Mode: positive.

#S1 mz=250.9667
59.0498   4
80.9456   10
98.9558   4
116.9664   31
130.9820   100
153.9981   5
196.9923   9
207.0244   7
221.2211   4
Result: Reads as inorganic or metal-containing ion. (p = 0.80). Observed at 93 s.

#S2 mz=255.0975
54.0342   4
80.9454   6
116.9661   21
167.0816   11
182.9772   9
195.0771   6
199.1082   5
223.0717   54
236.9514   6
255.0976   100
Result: Mass differences fit CH4O to 223.0717, C2H4O2 to 195.0771. By mass alone: 167.0816 C8H11N2O2+, 54.0342 C3H4N+. Observed at 72 s.

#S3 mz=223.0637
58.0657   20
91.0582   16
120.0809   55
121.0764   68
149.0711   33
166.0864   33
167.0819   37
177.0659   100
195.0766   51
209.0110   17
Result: By mass alone: 121.0764 C7H9N2+, 120.0809 C8H10N+, 58.0657 C3H8N+. Observed at 101 s.

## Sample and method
Source given for the study: environmental samples
MS platform: Q Exactive HF
Preparation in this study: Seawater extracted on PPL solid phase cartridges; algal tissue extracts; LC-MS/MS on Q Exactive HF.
Material: algal tissue extract
Setting: kelp forest site 1
Data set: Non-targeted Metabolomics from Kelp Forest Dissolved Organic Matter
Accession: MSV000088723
